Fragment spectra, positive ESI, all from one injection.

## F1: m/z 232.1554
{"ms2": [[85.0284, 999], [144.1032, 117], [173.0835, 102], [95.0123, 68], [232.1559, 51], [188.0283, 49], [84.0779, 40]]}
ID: Ion formula C11H22NO4+; adduct and structure open. Likely class: Fatty Acyls. A better scan would help confirm this. Confidence 0.98. Observed at 0.6 min.
Assigned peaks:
  85.0284 = C4H5O2+
  95.0123 = C5H3O2+
  232.1559 = C11H22NO4+ (precursor)

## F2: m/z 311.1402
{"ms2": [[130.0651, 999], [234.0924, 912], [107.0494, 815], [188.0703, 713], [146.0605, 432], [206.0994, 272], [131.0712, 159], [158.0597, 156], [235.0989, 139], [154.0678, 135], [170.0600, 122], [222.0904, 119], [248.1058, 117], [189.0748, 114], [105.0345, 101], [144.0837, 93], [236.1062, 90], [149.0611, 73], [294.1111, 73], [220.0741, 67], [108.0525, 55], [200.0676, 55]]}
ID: Tentatively O=C(O)C(Cc1c[nH]c2ccccc12)NCc1ccc(O)cc1 or a related isomer (C18H18N2O3, [M+H]+). Confidence 0.51. Observed at 3.0 min.
Assigned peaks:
  105.0345 = C7H5O+
  107.0494 = C7H7O+
  130.0651 = C9H8N+
  146.0605 = C9H8NO+
  158.0597 = C10H8NO+
  170.0600 = C11H8NO+
  188.0703 = C11H10NO2+
  234.0924 = C16H12NO+
  235.0989 = C16H13NO+•
Candidates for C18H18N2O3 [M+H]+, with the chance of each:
  0.28 O=C(O)C(Cc1c[nH]c2ccccc12)NCc1ccc(O)cc1
  0.04 O=C(O)C(Cc1c[nH]c2ccccc12)NCc1ccccc1O
  0.68 none of these

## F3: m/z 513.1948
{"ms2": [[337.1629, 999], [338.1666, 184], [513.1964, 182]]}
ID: Ion formula probably C22H34NaO12+. This ion alone may not settle the call. Confidence 0.52. Observed at 3.8 min.
Assigned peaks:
  337.1629 = C16H26NaO6+
  513.1964 = C22H34NaO12+ (precursor)

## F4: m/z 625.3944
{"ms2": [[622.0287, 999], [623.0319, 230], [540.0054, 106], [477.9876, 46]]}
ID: Ion formula probably C34H57O10+. The call may need more than this one scan. Some main peaks are unassigned, so the spectrum may be mixed. Observed at 6.8 min.

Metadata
Source: Homo sapiens
Instrument: maXis
This injection: method: C18 RP-UHPLC, positive, Bruker maXis Impact; material: urine; clinical group: pregnant; treatment: after probiotic supplement
Study: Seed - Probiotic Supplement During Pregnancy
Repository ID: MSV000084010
